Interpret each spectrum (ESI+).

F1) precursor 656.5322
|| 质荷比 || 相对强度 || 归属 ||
|| 656.5320 || 621 || precursor ||
|| 640.4647 || 22 ||  ||
|| 639.5083 || 101 || C34H71O10+ (loss of NH3) ||
|| 313.3065 || 29 ||  ||
|| 265.1644 || 28 ||  ||
|| 221.1414 || 29 ||  ||
|| 177.1133 || 114 ||  ||
|| 133.0872 || 448 ||  ||
|| 131.0734 || 24 ||  ||
|| 113.1341 || 58 ||  ||
|| 111.1177 || 32 ||  ||
|| 107.0714 || 66 || C4H11O3+ ||
|| 99.1168 || 22 ||  ||
|| 90.0630 || 29 ||  ||
|| 89.0603 || 1000 ||  ||
|| 87.0453 || 71 || C4H7O2+ ||
|| 85.1016 || 162 || C6H13+ ||
|| 83.0848 || 38 ||  ||
|| 73.0652 || 40 || C4H9O+ ||
|| 71.0858 || 77 || C5H11+ ||
|| 57.0701 || 58 || C4H9+ ||
|| 45.0336 || 41 || C2H5O+ ||
Tentatively CCCCCCCCCCCCCCCCOCCOCCOCCOCCOCCOCCOCCOCCOCCO or a related isomer (C34H70O10, [M+NH4]+). tR 11.9 min.
Candidates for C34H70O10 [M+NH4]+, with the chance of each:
  CCCCCCCCCCCCCCCCOCCOCCOCCOCCOCCOCCOCCOCCOCCO 0.65
  other 0.35

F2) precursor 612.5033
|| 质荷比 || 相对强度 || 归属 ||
|| 612.5062 || 932 || precursor ||
|| 596.4729 || 67 || C31H66NO9+ (loss of CH4) ||
|| 595.4795 || 330 || C32H67O9+ (loss of NH3) ||
|| 415.2636 || 32 ||  ||
|| 371.2270 || 81 || C16H35O9+ ||
|| 357.3348 || 46 ||  ||
|| 327.2062 || 33 ||  ||
|| 313.3123 || 47 || C20H41O2+ ||
|| 221.1411 || 40 ||  ||
|| 177.1140 || 143 ||  ||
|| 141.1628 || 33 ||  ||
|| 133.0867 || 498 ||  ||
|| 117.0938 || 32 ||  ||
|| 99.1166 || 32 ||  ||
|| 89.0602 || 1000 ||  ||
|| 87.0456 || 71 ||  ||
|| 85.1015 || 146 || C6H13+ ||
|| 83.0861 || 37 ||  ||
|| 73.0659 || 35 ||  ||
|| 71.0869 || 86 ||  ||
|| 57.0706 || 73 || C4H9+ ||
|| 45.0345 || 56 || C2H5O+ ||
Tentatively CCCCCCCCCCCCCCCCOCCOCCOCCOCCOCCOCCOCCOCCO or a related isomer (C32H66O9, [M+NH4]+). tR 12.0 min.
Candidates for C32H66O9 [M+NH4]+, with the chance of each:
  CCCCCCCCCCCCCCCCOCCOCCOCCOCCOCCOCCOCCOCCO 0.53
  other 0.47

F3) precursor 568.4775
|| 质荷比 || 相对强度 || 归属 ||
|| 568.4803 || 519 || precursor ||
|| 553.4592 || 49 ||  ||
|| 552.4561 || 132 ||  ||
|| 551.4521 || 500 || C30H63O8+ (loss of NH3) ||
|| 371.2279 || 77 ||  ||
|| 357.3391 || 44 ||  ||
|| 328.2042 || 71 ||  ||
|| 327.1993 || 122 ||  ||
|| 313.3111 || 128 ||  ||
|| 265.1630 || 62 ||  ||
|| 221.1396 || 105 ||  ||
|| 183.1986 || 47 ||  ||
|| 178.1150 || 52 ||  ||
|| 177.1139 || 284 ||  ||
|| 133.0870 || 633 ||  ||
|| 117.0919 || 70 || C6H13O2+ ||
|| 89.0597 || 1000 ||  ||
|| 85.1016 || 252 || C6H13+ ||
|| 83.0858 || 42 || C6H11+ ||
|| 71.0849 || 79 || C5H11+ ||
|| 57.0697 || 52 || C4H9+ ||
|| 45.0339 || 98 || C2H5O+ ||
Tentatively CCCCCCCCCCCCCCCCOCCOCCOCCOCCOCCOCCOCCO or a related isomer (C30H62O8, [M+NH4]+). Likely class: Organooxygen compounds. tR 12.0 min.
Candidates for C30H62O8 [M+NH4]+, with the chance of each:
  CCCCCCCCCCCCCCCCOCCOCCOCCOCCOCCOCCOCCO 0.67
  other 0.33

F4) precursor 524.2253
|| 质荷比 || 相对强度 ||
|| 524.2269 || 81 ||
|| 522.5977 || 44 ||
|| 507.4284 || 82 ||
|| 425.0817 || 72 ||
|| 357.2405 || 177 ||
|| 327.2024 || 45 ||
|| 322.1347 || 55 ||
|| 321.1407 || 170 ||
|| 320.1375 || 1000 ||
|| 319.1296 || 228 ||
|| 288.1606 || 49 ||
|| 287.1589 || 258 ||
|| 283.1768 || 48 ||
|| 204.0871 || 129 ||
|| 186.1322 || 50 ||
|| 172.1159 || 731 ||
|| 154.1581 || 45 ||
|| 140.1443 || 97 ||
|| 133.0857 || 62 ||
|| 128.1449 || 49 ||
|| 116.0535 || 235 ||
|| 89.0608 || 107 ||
By mass alone: 140.1443 C9H18N+, 89.0608 C4H9O2+. tR 12.0 min.

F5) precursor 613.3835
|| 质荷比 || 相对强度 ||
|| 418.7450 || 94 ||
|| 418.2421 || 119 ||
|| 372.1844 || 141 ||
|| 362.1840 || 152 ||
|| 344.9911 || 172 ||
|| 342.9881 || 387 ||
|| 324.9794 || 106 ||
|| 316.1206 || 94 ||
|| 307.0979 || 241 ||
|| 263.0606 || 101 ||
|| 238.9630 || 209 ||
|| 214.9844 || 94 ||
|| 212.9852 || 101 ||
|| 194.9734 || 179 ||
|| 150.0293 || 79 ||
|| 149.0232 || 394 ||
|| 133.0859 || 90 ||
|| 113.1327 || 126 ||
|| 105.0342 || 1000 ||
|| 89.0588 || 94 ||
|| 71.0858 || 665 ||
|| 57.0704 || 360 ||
By mass alone: 113.1327 C8H17+, 71.0858 C5H11+, 57.0704 C4H9+. tR 12.1 min.

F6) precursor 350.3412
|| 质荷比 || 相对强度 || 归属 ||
|| 350.3412 || 1000 || precursor ||
|| 269.2690 || 57 ||  ||
|| 268.2635 || 185 || C17H34NO+ (loss of C6H10) ||
|| 128.1447 || 24 || C8H18N+ ||
|| 118.0689 || 28 ||  ||
|| 102.0928 || 26 ||  ||
|| 88.0758 || 56 || C4H10NO+ ||
|| 55.0543 || 31 || C4H7+ ||
Likely formula C23H43NO ([M+H]+, ion C23H44NO+). tR 12.2 min.

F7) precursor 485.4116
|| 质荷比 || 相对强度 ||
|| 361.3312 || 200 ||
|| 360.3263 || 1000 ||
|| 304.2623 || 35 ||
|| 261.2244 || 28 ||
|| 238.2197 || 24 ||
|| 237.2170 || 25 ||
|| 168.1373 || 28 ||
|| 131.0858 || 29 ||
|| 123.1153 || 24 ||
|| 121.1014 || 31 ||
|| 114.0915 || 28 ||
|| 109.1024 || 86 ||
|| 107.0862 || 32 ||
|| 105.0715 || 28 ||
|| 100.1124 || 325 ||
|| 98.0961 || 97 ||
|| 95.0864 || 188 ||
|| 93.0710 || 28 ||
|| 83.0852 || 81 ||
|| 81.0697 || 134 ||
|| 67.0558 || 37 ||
By mass alone: 109.1024 C8H13+, 100.1124 C6H14N+, 98.0961 C6H12N+, 95.0864 C7H11+, 83.0852 C6H11+, 81.0697 C6H9+. Formula candidates: C31H53N2O2+, score 0.25. tR 12.2 min.

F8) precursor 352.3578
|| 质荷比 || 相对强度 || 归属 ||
|| 352.3578 || 1000 || precursor ||
|| 271.2829 || 27 ||  ||
|| 270.2793 || 272 || C17H36NO+ (loss of C6H10) ||
|| 116.1068 || 10 ||  ||
|| 102.0915 || 19 || C5H12NO+ ||
|| 88.0762 || 27 || C4H10NO+ ||
|| 83.0864 || 8 ||  ||
|| 55.0552 || 7 ||  ||
Tentatively N-cyclohexylheptadecanamide, CCCCCCCCCCCCCCCCC(=O)NC1CCCCC1 or a related isomer (C23H45NO, [M+H]+). tR 12.3 min.
Candidates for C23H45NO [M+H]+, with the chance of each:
  N-cyclohexylheptadecanamide, CCCCCCCCCCCCCCCCC(=O)NC1CCCCC1 0.68
  other 0.32

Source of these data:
Instrument: ESI-qQTOF Impact II
Study design: Streptomyces sp. BRA-346 was grown in four culture media (A1, TSB, TSBY, ISP2) to compare secondary metabolite production. Ethyl acetate extracts were analysed by UPLC-MS/MS, with medium-only controls and DMSO blanks. A1 was grown in two independent batches (C3 and C5).
Sample: run type: medium control; medium: A1; method: positive mode UPLC-MS/MS; extract: ethyl acetate crude extract
Title: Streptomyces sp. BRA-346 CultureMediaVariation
